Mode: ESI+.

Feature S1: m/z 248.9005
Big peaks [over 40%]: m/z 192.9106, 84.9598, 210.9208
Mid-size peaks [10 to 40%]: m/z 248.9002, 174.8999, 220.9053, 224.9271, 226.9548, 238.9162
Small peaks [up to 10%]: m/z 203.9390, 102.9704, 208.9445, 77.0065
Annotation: Likely inorganic or metal-containing ion. Estimated probability 0.80. tR 10 s.

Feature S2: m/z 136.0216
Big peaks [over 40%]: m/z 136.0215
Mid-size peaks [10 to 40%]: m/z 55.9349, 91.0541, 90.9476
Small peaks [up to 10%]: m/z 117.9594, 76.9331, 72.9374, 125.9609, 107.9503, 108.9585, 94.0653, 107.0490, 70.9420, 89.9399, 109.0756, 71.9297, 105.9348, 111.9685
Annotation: Likely inorganic or metal-containing ion. Estimated probability 0.80. tR 11 s.

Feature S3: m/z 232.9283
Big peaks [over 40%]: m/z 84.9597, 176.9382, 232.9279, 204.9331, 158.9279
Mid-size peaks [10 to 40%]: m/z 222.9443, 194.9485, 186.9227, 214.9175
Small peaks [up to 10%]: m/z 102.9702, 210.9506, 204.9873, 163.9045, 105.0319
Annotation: Likely inorganic or metal-containing ion. Estimated probability 0.80. tR 11 s.

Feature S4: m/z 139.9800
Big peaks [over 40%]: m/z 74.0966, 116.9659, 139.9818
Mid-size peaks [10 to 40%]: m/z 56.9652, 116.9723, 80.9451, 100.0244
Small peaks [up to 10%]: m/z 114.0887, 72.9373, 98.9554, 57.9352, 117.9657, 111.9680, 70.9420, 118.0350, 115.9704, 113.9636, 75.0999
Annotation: Likely inorganic or metal-containing ion. Estimated probability 0.80. tR 13 s.

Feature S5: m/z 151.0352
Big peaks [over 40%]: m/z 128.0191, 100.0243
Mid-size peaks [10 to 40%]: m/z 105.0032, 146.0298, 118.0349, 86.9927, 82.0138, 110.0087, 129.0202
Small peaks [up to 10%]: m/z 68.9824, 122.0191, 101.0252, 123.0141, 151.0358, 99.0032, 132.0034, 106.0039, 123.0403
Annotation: Reads as magnesium adduct ion (MgC5H7N2O2+). Estimated probability 0.79. tR 14 s.

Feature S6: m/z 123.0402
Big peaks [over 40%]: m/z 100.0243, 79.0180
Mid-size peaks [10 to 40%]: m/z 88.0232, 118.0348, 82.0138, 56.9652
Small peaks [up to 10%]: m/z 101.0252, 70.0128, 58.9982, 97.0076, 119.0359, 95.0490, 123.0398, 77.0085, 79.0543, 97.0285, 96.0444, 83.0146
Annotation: Reads as magnesium adduct ion (MgC4H7N2O+). A better scan would help confirm this. Estimated probability 0.85. tR 14 s.

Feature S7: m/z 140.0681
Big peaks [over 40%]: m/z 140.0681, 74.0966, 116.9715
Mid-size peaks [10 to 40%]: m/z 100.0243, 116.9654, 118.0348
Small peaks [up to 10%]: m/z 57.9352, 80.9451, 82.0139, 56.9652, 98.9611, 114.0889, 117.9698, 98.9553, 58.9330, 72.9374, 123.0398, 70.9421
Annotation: Best ion formula, uncertain: C5H11NNaO2+. Another ion of the same compound would help confirm this. Much of the strong signal is not assigned to this ion. tR 15 s.

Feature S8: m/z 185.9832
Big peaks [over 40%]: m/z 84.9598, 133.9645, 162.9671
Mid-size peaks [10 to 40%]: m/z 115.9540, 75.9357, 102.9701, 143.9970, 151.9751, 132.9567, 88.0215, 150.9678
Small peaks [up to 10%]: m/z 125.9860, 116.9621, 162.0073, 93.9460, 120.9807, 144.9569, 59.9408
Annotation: Likely inorganic or metal-containing ion. Estimated probability 0.80. tR 15 s.

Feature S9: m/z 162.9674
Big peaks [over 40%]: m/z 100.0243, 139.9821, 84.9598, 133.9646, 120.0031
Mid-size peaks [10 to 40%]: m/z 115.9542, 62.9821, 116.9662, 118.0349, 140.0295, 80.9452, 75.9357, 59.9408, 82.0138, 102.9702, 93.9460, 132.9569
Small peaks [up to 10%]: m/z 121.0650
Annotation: Likely inorganic or metal-containing ion. Estimated probability 0.80. tR 16 s.

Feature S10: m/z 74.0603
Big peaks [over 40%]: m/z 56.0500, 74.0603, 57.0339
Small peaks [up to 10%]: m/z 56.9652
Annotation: Ion C3H8NO+, likely [M+H]+ of C3H7NO; structure open. Estimated probability 0.98. tR 16 s.
Fragment ions: 74.0603 = C3H8NO+ (precursor) | 57.0339 = C3H5O+ (NH3 lost) | 56.0500 = C3H6N+ (H2O lost)
Possible structures for C3H7NO [M+H]+ (probability): Aminoacetone, CC(=O)CN 0.21 | Propanamide, CCC(N)=O 0.04 | 3-Aminopropanal, NCCC=O 0.03 | none of these 0.72

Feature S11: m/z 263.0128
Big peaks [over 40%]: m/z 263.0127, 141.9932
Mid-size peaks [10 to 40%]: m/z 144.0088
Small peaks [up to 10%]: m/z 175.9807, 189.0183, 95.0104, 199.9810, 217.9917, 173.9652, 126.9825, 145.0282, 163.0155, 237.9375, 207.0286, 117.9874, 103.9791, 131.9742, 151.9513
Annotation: Likely Cystine, NC(CSSCC(N)C(=O)O)C(=O)O (C6H12N2O4S2, [M+Na]+). Estimated probability 0.78. tR 17 s.
Fragment ions: 263.0127 = C6H12N2NaO4S2+ (precursor) | 217.9917 = C5H9NNaO3S2+ (CH3NO lost) | 199.9810 = C5H7NNaO2S2+ (CH5NO2 lost) | 189.0183 = C5H10NaO4S+ (CH2N2S lost) | 175.9807 = C3H7NNaO2S2+ (C3H5NO2 lost) | 144.0088 = C3H7NNaO2S+ (C3H5NO2S lost) | 141.9932 = C3H5NNaO2S+ (C3H7NO2S lost) | 95.0104 = C3H4NaO2+ (C3H8N2O2S2 lost)
Possible structures for C6H12N2O4S2 [M+Na]+ (probability): Cystine, NC(CSSCC(N)C(=O)O)C(=O)O 0.78 | none of these 0.22

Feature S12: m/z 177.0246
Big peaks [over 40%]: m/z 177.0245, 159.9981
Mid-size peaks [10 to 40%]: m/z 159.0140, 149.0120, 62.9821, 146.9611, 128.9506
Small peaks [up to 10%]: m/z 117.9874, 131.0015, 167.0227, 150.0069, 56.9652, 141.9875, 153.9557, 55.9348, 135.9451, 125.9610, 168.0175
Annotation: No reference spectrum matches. Ranked ion formulas (unconfirmed): C4H6FN4OS+ (36% of fragment height). The first would be C4H5FN4OS as [M+H]+. If C4H6FN4OS+: fragment formulas: 159.9981 C4H3FN3OS+, 159.0140 C4H4FN4S+, 141.9875 C4HFN3S+. Precursor loses NH3 to 159.9981, H2O to 159.0140. tR 17 s.

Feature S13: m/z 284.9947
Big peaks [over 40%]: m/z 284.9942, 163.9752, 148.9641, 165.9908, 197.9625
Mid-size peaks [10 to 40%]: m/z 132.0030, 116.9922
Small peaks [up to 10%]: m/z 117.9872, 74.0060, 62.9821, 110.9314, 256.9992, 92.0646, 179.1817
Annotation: Likely inorganic or metal-containing ion. Estimated probability 0.80. tR 17 s.

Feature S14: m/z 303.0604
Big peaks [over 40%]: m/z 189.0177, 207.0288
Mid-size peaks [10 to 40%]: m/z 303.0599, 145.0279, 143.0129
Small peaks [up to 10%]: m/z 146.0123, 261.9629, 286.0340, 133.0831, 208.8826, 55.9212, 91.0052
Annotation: Likely metal adduct ion. Estimated probability 0.61. tR 18 s.

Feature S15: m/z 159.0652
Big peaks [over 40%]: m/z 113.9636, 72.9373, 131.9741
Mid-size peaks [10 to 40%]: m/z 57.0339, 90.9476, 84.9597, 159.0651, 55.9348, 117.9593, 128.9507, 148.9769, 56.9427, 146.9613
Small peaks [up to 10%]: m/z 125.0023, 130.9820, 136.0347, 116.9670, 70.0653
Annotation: Best ion formula, uncertain: C7H11O4+. This spectrum alone may not be enough to confirm it. Much of the strong signal is not assigned to this ion. tR 19 s.

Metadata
Source given for the study: food fermentation metagenome
MS platform: Q Exactive
Preparation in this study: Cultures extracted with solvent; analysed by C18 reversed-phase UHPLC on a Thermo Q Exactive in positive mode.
Method: C18 RP-UHPLC positive, Q Exactive
Title: cheese cultures - Jan 2018
Tags: cheese, bacteria, fungi, untargeted
